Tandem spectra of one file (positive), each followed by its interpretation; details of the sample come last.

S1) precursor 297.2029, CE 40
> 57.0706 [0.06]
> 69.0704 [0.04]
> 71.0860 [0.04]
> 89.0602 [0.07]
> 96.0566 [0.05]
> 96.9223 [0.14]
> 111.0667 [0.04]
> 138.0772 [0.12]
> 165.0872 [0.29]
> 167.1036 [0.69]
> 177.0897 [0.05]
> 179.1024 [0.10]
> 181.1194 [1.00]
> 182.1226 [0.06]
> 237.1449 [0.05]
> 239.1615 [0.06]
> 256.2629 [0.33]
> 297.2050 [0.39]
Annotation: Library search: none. No confident formula. Low-mass fragments fit 138.0772 C5H8N5+, 89.0602 C4H9O2+. tR 408 s.

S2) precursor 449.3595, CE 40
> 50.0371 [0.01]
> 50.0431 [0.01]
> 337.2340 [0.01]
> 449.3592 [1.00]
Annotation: Ion C26H50NaO4+, likely [M+Na]+ of C26H50O4; structure open. tR 409 s.

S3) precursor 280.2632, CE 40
> 55.0548 [0.35] = C4H7+
> 57.0704 [0.13] = C4H9+
> 67.0547 [0.29] = C5H7+
> 69.0703 [0.44] = C5H9+
> 81.0703 [0.45] = C6H9+
> 83.0859 [0.30] = C6H11+
> 93.0701 [0.13] = C7H9+
> 95.0857 [0.44] = C7H11+
> 97.1014 [0.19] = C7H13+
> 107.0855 [0.11] = C8H11+
> 109.1014 [0.29] = C8H13+
> 121.1012 [0.11] = C9H13+
> 123.1166 [0.13] = C9H15+
> 133.1010 [0.10] = C10H13+
> 135.1165 [0.10] = C10H15+
> 245.2259 [0.39] = C18H29+ (H2O + NH3 lost)
> 263.2362 [0.62]
> 280.2627 [1.00] = precursor
Annotation: Composition C18H34NO+; not identified further. Likely class: Fatty Acyls. May be an in-source fragment. Confidence 1.00. tR 409 s.

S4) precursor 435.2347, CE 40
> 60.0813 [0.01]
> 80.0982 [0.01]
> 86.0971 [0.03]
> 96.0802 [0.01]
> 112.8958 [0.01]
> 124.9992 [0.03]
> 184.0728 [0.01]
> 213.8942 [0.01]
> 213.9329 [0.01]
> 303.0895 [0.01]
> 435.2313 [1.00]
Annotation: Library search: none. No confident formula. Low-mass fragments fit 86.0971 C5H12N+, 60.0813 C3H10N+. tR 409 s.

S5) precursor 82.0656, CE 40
> 53.0391 [0.04] = C4H5+ (CH3N lost)
> 55.0548 [1.00] = C4H7+ (HCN lost)
> 80.0582 [0.07]
Annotation: Best ion formula, uncertain: C5H8N+. Confidence 0.64. tR 409 s.

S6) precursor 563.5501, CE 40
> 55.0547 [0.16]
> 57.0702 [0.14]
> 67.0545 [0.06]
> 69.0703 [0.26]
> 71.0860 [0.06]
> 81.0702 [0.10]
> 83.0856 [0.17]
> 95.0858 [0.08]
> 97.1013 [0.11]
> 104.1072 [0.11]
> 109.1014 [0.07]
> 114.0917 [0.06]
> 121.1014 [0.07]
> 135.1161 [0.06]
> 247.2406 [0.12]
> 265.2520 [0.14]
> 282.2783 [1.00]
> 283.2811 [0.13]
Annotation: Composition C36H71N2O2+; not identified further. tR 409 s.

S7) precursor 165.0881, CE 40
> 55.0295 [0.03] = C2H3N2+
> 57.0453 [0.04] = C2H5N2+
> 67.0548 [0.06]
> 68.0248 [0.09]
> 69.0452 [0.12] = C3H5N2+ (C3H4N4 lost)
> 72.0558 [0.04]
> 80.9483 [0.18]
> 81.0696 [0.07]
> 82.0405 [0.09] = C3H4N3+ (C3H5N3 lost)
> 94.0401 [0.04] = C4H4N3+ (C2H5N3 lost)
> 95.0853 [0.07]
> 98.0714 [0.12] = C4H8N3+ (C2HN3 lost)
> 111.0665 [0.06] = C4H7N4+ (C2H2N2 lost)
> 120.0808 [0.27]
> 123.0666 [0.06] = C5H7N4+ (CH2N2 lost)
> 136.0617 [0.10] = C5H6N5+ (CH3N lost)
> 138.0767 [0.10] = C5H8N5+ (HCN lost)
> 165.0885 [1.00] = precursor
Annotation: Best ion formula, uncertain: C6H9N6+. This spectrum alone may not be enough to confirm it. Confidence 0.83. tR 409 s.

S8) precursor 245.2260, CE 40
> 55.0548 [0.23] = C4H7+
> 67.0547 [0.32] = C5H7+
> 69.0705 [0.44] = C5H9+
> 79.0547 [0.35] = C6H7+
> 81.0702 [0.49] = C6H9+
> 91.0546 [0.31] = C7H7+
> 93.0703 [0.52] = C7H9+
> 95.0857 [0.41] = C7H11+
> 105.0696 [0.29] = C8H9+
> 119.0852 [0.32] = C9H11+
> 121.1013 [0.51] = C9H13+
> 133.1012 [0.44] = C10H13+
> 139.1124 [0.36]
> 147.1163 [0.40] = C11H15+ (C7H14 lost)
> 161.1322 [0.32] = C12H17+ (C6H12 lost)
> 175.1474 [0.22] = C13H19+ (C5H10 lost)
> 185.1169 [0.24]
> 203.1272 [1.00]
Annotation: Composition C18H29+; not identified further. Confidence 0.99. The spectrum may be mixed. tR 409 s.

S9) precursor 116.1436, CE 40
> 70.0656 [0.06]
> 74.0968 [1.00] = C4H12N+ (C3H6 lost)
> 75.1003 [0.04]
> 116.1434 [0.76] = precursor
Annotation: Ion C7H18N+, likely [M+H]+ of C7H17N; structure open. Likely class: Organonitrogen compounds. Confidence 0.89. tR 409 s.
Ranked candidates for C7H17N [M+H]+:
Butylisopropylamine, CCCCNC(C)C (0.17)
methanidyl(dipropyl)azanium, [CH2-][NH+](CCC)CCC (0.03)
something else (0.80)

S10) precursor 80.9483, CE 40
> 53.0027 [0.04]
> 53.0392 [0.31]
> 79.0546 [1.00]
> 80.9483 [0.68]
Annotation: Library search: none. No confident formula. tR 409 s.

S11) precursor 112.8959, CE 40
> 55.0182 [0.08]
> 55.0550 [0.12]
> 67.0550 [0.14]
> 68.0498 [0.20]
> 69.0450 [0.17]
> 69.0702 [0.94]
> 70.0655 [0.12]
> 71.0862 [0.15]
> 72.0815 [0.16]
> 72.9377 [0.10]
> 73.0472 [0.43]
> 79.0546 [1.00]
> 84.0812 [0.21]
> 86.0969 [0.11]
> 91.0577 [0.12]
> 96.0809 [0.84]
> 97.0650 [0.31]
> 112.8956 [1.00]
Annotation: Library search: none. No confident formula. tR 409 s.

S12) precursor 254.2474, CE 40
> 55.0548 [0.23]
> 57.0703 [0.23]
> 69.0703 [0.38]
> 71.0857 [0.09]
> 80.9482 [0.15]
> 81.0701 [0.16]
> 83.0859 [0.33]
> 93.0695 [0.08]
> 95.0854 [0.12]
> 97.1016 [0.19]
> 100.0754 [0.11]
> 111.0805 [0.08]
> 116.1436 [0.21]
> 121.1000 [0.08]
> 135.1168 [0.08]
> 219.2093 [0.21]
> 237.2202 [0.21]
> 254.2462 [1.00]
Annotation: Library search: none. Candidate ion formulas, none certain: C16H32NO+ (score 0.90, explains 69%). If C16H32NO+: fragment formulas: 135.1168 C10H15+, 116.1436 C7H18N+, 111.0805 C7H11O+, 100.0754 C5H10NO+, 97.1016 C7H13+, 95.0854 C7H11+, 93.0695 C7H9+, 83.0859 C6H11+, 81.0701 C6H9+, 71.0857 C5H11+, 69.0703 C5H9+, 57.0703 C4H9+, 55.0548 C4H7+. tR 409 s.

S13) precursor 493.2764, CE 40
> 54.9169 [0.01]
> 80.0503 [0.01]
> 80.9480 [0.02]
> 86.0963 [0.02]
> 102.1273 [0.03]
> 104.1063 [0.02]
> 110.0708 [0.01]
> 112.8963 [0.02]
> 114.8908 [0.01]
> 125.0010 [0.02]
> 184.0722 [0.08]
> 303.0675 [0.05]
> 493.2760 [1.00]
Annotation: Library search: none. No confident formula. Low-mass fragments fit 102.1273 C6H16N+, 86.0963 C5H12N+. tR 410 s.

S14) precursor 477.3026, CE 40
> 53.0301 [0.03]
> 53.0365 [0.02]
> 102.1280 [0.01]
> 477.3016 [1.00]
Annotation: Composition C22H46NaO9+; not identified further. This ion alone may not settle the call. tR 410 s.

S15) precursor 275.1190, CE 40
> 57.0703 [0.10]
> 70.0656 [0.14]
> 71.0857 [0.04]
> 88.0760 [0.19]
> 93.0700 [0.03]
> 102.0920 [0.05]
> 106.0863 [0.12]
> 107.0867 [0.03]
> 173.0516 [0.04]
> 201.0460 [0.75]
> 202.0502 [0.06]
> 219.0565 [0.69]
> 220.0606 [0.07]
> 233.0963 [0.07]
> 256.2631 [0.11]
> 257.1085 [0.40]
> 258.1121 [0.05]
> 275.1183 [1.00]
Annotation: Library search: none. No confident formula. Neutral losses: H2O to 257.1085, C4H8 to 219.0565. Low-mass fragments fit 106.0863 C4H12NO2+, 102.0920 C5H12NO+, 88.0760 C4H10NO+, 71.0857 C5H11+, 70.0656 C4H8N+, 57.0703 C4H9+. Often a marker: 70.0656 (proline immonium); isomers are possible. tR 410 s.

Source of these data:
Species: Homo sapiens
Acquired on: Thermo Q Exactive HF-X Orbitrap
Genotype: ESRP1 knockdown (shRNA)
Method: positive ion mode
Material: gastric cancer cells
Strain: SNU-668 Erastin-resistant
Run details: sample source: siESRP1_2; chromatography: Reversed phase; ACQUITY UPLC HSS T3 (100 x 2.1 mm, 1.8 µm)
Data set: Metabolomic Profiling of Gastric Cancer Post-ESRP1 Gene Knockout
